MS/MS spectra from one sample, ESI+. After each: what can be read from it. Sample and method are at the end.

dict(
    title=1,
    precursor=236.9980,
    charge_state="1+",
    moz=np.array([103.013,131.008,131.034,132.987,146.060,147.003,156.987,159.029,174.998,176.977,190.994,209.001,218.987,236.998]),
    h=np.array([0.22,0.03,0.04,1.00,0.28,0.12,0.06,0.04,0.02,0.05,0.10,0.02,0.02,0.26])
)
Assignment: Reads as inorganic or metal-containing ion. A better scan would help confirm this. Confidence 0.78. Eluted at 0.9 min.

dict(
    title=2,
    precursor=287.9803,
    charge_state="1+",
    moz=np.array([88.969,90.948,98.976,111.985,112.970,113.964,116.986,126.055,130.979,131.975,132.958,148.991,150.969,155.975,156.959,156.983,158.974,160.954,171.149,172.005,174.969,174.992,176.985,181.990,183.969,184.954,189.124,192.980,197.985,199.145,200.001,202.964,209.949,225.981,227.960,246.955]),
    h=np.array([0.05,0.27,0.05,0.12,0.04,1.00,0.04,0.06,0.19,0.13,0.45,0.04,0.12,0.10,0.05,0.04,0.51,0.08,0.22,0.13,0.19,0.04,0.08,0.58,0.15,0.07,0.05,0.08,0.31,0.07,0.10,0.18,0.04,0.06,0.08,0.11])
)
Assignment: Reads as inorganic or metal-containing ion. Confidence 0.80. Eluted at 0.9 min.

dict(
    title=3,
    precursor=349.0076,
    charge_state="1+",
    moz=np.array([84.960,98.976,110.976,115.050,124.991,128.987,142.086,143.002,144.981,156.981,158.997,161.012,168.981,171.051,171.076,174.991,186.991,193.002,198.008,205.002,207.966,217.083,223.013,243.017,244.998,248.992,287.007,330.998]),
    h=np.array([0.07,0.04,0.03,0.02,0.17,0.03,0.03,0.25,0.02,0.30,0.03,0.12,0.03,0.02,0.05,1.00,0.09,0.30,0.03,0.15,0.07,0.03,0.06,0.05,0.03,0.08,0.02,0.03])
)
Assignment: Reads as metal adduct ion. Confidence 0.57. Eluted at 0.9 min.

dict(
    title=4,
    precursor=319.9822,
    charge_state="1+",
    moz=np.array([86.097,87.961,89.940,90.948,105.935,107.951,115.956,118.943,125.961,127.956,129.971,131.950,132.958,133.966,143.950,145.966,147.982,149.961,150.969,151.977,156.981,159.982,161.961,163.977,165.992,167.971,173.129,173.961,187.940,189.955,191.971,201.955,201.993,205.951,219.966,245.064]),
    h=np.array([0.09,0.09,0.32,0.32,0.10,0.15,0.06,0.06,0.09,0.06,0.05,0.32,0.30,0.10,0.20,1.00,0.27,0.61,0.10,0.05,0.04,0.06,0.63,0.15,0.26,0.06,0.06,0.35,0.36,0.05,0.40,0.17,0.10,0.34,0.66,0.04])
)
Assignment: Reads as inorganic or metal-containing ion. Confidence 0.80. Eluted at 0.9 min.

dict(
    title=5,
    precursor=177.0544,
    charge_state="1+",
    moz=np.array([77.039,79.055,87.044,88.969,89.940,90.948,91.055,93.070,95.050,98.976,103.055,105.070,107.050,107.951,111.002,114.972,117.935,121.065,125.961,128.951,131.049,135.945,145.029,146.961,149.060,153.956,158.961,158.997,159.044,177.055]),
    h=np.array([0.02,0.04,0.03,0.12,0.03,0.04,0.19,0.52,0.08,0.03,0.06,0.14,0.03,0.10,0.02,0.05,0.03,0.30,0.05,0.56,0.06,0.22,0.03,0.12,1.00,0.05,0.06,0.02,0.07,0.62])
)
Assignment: Tentative composition C10H9O3+. Confidence 0.72. Eluted at 0.9 min.
Peak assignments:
79.055 C6H7+ (C4H2O3 lost)
91.055 C7H7+ (C3H2O3 lost)
93.070 C7H9+ (C3O3 lost)
95.050 C6H7O+ (C4H2O2 lost)
103.055 C8H7+ (C2H2O3 lost)
105.070 C8H9+ (C2O3 lost)
121.065 C8H9O+ (C2O2 lost)
131.049 C9H7O+ (CH2O2 lost)
149.060 C9H9O2+ (CO lost)
159.044 C10H7O2+ (H2O lost)
177.055 C10H9O3+ precursor

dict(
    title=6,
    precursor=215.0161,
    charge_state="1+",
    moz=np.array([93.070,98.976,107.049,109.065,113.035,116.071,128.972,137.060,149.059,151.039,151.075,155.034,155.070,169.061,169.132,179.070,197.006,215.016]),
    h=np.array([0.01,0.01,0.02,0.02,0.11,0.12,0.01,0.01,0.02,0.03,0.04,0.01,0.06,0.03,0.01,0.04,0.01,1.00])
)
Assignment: Tentative composition C6H8NaO7+. Eluted at 1.0 min.

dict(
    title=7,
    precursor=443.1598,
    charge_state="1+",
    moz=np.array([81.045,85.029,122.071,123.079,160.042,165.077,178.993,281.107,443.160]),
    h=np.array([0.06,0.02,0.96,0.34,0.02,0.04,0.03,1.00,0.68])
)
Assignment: Tentative composition C18H27N4O7S+. Confidence 0.67. Eluted at 1.0 min.
Peak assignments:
81.045 C4H5N2+
122.071 C6H8N3+
123.079 C6H9N3+•
281.107 C12H17N4O2S+
443.160 C18H27N4O7S+ precursor
Ranked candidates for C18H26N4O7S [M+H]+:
Cc1ncc(Cn2c(C)c(CCOC3OC(CO)C(O)C(O)C3O)sc2=O)c(N)n1 (in silico): 0.17
not listed: 0.83

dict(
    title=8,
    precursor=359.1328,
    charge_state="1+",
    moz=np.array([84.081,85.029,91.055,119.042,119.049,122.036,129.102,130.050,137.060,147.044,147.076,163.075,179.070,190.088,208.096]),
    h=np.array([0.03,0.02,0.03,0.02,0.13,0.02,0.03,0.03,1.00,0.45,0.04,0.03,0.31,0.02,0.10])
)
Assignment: Likely formula C16H22O9 ([M+H]+, ion C16H23O9+). Confidence 0.79. Eluted at 1.0 min.
Peak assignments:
119.049 C8H7O+
137.060 C8H9O2+
147.044 C9H7O2+
179.070 C10H11O3+

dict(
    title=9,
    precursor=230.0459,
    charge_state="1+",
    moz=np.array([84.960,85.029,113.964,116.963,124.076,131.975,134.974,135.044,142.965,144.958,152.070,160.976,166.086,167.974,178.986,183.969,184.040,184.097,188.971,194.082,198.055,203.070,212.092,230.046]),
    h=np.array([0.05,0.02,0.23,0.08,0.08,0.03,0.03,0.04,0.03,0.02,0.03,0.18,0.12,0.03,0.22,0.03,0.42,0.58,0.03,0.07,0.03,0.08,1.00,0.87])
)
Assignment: Likely iron adduct ion: FeC6H14N4O2+. Confidence 0.74. Eluted at 1.0 min.

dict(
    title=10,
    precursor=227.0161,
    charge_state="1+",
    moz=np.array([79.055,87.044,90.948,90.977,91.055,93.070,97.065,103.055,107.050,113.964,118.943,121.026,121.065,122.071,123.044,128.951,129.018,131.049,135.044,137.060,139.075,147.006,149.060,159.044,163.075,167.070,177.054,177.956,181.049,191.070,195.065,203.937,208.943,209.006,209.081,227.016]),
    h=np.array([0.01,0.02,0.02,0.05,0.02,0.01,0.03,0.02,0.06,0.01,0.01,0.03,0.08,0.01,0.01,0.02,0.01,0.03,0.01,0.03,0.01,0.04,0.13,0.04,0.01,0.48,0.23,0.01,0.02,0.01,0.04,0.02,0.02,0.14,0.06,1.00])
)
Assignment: Tentative composition C7H8NaO7+. Eluted at 1.0 min.

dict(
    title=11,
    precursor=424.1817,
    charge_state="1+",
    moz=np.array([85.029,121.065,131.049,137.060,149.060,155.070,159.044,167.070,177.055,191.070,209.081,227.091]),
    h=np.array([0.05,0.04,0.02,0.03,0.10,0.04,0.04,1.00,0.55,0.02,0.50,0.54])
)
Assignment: [M+NH4]+ of C17H26O11; a weak lead is COc1cc(C(O)C(CO)OC2OC(CO)C(O)C(O)C2O)cc(OC)c1O or something close to it. Confidence 0.51. Eluted at 1.0 min.
Peak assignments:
85.029 C4H5O2+
121.065 C8H9O+
149.060 C9H9O2+
167.070 C9H11O3+
177.055 C10H9O3+
209.081 C11H13O4+
227.091 C11H15O5+
Ranked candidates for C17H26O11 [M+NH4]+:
COc1cc(C(O)C(O)CO)cc(OC)c1OC1OC(CO)C(O)C(O)C1O: 0.15
COc1cc(C(O)C(CO)OC2OC(CO)C(O)C(O)C2O)cc(OC)c1O: 0.13
COc1cc(C(OC2OC(CO)C(O)C(O)C2O)C(O)CO)cc(OC)c1O: 0.12
COc1cc(C(O)C(O)COC2OC(CO)C(O)C(O)C2O)cc(OC)c1O: 0.03
not listed: 0.57

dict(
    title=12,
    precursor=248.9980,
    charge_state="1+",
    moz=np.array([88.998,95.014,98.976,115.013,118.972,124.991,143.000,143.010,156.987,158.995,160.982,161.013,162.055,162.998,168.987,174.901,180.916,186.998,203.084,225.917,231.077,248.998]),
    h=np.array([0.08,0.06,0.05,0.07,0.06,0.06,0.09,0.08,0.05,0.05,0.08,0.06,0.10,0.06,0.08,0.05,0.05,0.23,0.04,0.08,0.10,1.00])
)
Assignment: Reads as inorganic or metal-containing ion. A better scan would help confirm this. Confidence 0.78. Eluted at 1.0 min.

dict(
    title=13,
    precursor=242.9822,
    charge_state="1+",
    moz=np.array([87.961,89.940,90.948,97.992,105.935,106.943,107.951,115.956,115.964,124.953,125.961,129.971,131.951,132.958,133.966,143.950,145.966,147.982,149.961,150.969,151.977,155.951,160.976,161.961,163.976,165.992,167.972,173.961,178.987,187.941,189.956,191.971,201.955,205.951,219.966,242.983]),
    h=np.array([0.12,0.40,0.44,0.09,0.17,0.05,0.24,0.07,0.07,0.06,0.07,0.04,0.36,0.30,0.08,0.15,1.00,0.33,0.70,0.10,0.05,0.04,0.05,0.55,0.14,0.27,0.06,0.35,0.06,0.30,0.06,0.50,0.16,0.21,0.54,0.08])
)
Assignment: Reads as inorganic or metal-containing ion. Confidence 0.80. Eluted at 1.1 min.

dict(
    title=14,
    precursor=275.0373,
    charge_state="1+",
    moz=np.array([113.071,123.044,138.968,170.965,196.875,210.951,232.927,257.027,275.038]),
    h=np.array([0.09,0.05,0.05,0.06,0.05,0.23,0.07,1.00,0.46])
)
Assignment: Likely formula C8H12O9 ([M+Na]+, ion C8H12NaO9+). Confidence 0.78. Eluted at 1.1 min.
Peak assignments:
123.044 C7H7O2+
257.027 C8H10NaO8+ (H2O lost)
275.038 C8H12NaO9+ precursor

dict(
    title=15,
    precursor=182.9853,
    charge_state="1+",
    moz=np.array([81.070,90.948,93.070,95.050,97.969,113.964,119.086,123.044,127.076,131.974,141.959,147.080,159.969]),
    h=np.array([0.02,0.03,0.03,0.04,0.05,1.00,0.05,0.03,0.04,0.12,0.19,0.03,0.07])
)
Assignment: Reads as inorganic or metal-containing ion. A better scan would help confirm this. Confidence 0.78. Eluted at 1.1 min.

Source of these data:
Sample origin: Stachytarpheta cayennensis
Mass spectrometer: Q Exactive
Method: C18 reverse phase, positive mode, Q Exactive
Extract: methanol-water (4:1)
Material: plant
Latitude and longitude as deposited: 21.63 N, 158.04 W
Project: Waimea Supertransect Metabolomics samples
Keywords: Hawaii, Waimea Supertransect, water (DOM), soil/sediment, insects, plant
